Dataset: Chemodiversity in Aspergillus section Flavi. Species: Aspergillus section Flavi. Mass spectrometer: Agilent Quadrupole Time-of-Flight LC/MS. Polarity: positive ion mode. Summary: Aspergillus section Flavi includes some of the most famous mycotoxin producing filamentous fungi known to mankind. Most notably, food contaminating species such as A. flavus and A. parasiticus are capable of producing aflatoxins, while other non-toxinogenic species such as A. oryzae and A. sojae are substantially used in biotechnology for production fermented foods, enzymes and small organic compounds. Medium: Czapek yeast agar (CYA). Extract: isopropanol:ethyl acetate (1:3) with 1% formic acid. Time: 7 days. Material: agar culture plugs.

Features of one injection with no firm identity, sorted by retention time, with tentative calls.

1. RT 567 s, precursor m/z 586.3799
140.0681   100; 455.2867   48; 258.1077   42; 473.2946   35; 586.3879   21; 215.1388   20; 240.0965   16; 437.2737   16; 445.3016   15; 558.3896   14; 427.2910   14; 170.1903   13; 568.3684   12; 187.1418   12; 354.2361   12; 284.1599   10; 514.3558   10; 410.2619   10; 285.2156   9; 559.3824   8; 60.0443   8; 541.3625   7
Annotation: Precursor loses H2O to 568.3684. Main product ions: 473.2946 C22H41N4O7+, 258.1077 C10H16N3O5+, 215.1388 C10H19N2O3+. Tentative composition C28H52N5O8+.

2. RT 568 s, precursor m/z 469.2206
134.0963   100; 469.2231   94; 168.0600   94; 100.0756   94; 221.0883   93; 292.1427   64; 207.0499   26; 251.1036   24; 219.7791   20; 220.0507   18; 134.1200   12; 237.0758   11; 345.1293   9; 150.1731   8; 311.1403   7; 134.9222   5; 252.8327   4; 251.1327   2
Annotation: Small ions: 134.0963 C9H12N+, 100.0756 C5H10NO+.

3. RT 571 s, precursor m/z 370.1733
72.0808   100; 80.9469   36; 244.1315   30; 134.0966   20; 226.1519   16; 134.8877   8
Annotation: Small ions: 134.0966 C9H12N+, 72.0808 C4H10N+.

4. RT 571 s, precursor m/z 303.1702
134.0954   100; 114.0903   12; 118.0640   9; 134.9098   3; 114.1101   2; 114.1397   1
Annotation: Tentative composition C17H23N2O3+.

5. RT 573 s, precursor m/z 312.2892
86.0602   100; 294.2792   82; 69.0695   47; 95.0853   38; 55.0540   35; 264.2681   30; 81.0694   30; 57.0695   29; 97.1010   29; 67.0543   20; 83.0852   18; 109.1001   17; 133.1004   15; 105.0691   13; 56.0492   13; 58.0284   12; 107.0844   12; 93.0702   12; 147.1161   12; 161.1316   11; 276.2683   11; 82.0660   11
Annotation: Precursor loses H2O to 294.2792, 2 H2O to 276.2683. A weak lead: SPB 19:2;O2, C19H37NO2, [M+H]+.

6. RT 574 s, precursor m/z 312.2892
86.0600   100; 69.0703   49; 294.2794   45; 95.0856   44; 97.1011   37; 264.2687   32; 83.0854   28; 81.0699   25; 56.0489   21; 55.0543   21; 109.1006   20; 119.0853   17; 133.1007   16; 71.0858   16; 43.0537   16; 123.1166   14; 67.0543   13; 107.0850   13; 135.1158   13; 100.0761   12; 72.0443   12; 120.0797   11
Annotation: Precursor loses H2O to 294.2794. Fragment formulas: 294.2794 C19H36NO+, 86.0600 C4H8NO+, 69.0703 C5H9+. A weak lead: SPB 19:2;O2, C19H37NO2, [M+H]+.

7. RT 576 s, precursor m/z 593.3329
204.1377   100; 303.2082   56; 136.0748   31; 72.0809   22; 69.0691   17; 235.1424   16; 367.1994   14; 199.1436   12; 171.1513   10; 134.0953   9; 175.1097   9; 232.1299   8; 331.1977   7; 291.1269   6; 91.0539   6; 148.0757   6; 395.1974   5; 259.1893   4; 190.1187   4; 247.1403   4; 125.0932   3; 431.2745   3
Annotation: Likely formula C33H44N4O6 ([M+H]+, ion C33H45N4O6+). Likely class: Carboxylic acids and derivatives. A better scan would help confirm this.

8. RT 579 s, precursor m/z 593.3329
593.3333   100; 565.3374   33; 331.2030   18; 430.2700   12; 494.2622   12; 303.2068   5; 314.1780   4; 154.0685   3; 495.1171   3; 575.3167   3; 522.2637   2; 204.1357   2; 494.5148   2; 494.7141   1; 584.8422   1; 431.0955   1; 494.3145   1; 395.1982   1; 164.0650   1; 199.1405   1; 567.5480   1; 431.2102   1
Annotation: Precursor loses CO to 565.3374. Likely formula C33H44N4O6 ([M+H]+, ion C33H45N4O6+). Likely class: Carboxylic acids and derivatives. A better scan would help confirm this.

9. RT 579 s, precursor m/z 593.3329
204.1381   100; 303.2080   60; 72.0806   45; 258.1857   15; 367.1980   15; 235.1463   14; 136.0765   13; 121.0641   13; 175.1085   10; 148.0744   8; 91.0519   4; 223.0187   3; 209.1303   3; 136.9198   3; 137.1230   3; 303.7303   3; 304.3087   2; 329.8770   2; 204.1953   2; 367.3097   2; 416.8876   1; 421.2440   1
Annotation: Likely formula C33H44N4O6 ([M+H]+, ion C33H45N4O6+). Likely class: Carboxylic acids and derivatives. A better scan would help confirm this.

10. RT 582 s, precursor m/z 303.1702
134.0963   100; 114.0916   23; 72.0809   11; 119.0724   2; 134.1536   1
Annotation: Fragment formulas: 134.0963 C9H12N+, 114.0916 C6H12NO+. Tentative composition C17H23N2O3+.

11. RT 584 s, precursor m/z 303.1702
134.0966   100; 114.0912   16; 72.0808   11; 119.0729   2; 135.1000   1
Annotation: Tentative composition C17H23N2O3+.

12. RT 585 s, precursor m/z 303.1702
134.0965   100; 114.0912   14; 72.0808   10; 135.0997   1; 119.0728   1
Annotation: Main product ions: 134.0965 C9H12N+, 114.0912 C6H12NO+, 72.0808 C4H10N+. Tentative composition C17H23N2O3+.

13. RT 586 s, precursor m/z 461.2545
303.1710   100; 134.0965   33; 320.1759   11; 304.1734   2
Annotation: Main product ions: 320.1759 C20H22N3O+, 303.1710 C17H23N2O3+, 134.0965 C9H12N+. [M+H]+ of C27H32N4O3; probably Aspergillamide E, CC(=O)NC(C(=O)N(C)C(Cc1ccccc1)C(=O)NC=Cc1c[nH]c2ccccc12)C(C)C or a near isomer. Likely class: Carboxylic acids and derivatives.
Structure candidates for C27H32N4O3 [M+H]+, most likely first: Aspergillamide E, CC(=O)NC(C(=O)N(C)C(Cc1ccccc1)C(=O)NC=Cc1c[nH]c2ccccc12)C(C)C, p=74%; not listed, p=26%

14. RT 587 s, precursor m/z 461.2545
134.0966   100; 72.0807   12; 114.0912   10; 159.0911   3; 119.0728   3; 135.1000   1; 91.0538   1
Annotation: Tentatively Aspergillamide E, CC(=O)NC(C(=O)N(C)C(Cc1ccccc1)C(=O)NC=Cc1c[nH]c2ccccc12)C(C)C or a related isomer (C27H32N4O3, [M+H]+). Likely class: Carboxylic acids and derivatives.
Structure candidates for C27H32N4O3 [M+H]+, most likely first: Aspergillamide E, CC(=O)NC(C(=O)N(C)C(Cc1ccccc1)C(=O)NC=Cc1c[nH]c2ccccc12)C(C)C, p=57%; not listed, p=43%

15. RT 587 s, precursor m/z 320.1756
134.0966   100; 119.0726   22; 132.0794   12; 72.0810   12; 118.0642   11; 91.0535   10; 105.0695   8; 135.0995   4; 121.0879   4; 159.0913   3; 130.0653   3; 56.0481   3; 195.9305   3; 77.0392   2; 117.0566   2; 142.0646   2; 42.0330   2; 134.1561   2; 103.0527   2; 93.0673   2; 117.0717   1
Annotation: Tentative composition C20H22N3O+.
Structure candidates for C20H21N3O [M+H]+, most likely first: CNC(Cc1ccccc1)C(=O)NC=Cc1c[nH]c2ccccc12 (in silico), p=13%; not listed, p=87%

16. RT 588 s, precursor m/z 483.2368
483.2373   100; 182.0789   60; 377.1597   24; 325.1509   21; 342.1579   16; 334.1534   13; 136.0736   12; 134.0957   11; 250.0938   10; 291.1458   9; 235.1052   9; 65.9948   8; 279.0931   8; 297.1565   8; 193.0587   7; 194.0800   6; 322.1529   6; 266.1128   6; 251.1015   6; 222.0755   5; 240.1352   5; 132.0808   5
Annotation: Tentatively Aspergillamide E, CC(=O)NC(C(=O)N(C)C(Cc1ccccc1)C(=O)NC=Cc1c[nH]c2ccccc12)C(C)C or a related isomer (C27H32N4O3, [M+Na]+). Likely class: Carboxylic acids and derivatives. Another ion of the same compound would help confirm this.

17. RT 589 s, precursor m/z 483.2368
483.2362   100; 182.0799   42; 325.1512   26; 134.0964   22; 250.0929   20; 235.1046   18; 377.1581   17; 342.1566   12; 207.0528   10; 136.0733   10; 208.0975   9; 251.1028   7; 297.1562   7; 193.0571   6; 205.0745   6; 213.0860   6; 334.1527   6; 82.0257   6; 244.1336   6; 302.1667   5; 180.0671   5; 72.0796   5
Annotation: Tentatively Aspergillamide E, CC(=O)NC(C(=O)N(C)C(Cc1ccccc1)C(=O)NC=Cc1c[nH]c2ccccc12)C(C)C or a related isomer (C27H32N4O3, [M+Na]+). Likely class: Carboxylic acids and derivatives. Another ion of the same compound would help confirm this.

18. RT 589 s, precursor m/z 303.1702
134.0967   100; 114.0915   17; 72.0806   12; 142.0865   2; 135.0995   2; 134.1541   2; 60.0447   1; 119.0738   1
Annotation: Fragment formulas: 134.0967 C9H12N+, 114.0915 C6H12NO+, 72.0806 C4H10N+. Tentative composition C17H23N2O3+.

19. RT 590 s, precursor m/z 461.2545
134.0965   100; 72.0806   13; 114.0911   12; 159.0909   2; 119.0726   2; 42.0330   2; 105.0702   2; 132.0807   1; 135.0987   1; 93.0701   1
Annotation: Assigned ions: 134.0965 C9H12N+, 114.0911 C6H12NO+, 72.0806 C4H10N+. Tentatively Aspergillamide E, CC(=O)NC(C(=O)N(C)C(Cc1ccccc1)C(=O)NC=Cc1c[nH]c2ccccc12)C(C)C or a related isomer (C27H32N4O3, [M+H]+). Likely class: Carboxylic acids and derivatives.
Structure candidates for C27H32N4O3 [M+H]+, most likely first: Aspergillamide E, CC(=O)NC(C(=O)N(C)C(Cc1ccccc1)C(=O)NC=Cc1c[nH]c2ccccc12)C(C)C, p=57%; not listed, p=43%

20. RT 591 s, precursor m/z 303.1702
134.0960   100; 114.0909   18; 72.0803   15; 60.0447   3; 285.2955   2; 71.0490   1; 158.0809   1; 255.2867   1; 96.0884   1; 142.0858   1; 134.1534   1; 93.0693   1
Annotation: Fragment formulas: 134.0960 C9H12N+, 114.0909 C6H12NO+, 72.0803 C4H10N+. Tentative composition C17H23N2O3+.

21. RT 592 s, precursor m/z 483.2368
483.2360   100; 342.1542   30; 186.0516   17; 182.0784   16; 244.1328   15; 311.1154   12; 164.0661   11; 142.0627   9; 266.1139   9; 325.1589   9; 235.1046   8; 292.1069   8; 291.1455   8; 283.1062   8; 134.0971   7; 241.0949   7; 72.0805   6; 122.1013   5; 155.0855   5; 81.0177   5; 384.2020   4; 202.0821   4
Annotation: Tentative composition C27H32N4NaO3+. Likely class: Carboxylic acids and derivatives. Another ion of the same compound would help confirm this.

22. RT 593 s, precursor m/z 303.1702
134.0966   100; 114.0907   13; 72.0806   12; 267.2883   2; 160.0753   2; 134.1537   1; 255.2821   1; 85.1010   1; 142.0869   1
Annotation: Tentative composition C17H23N2O3+.
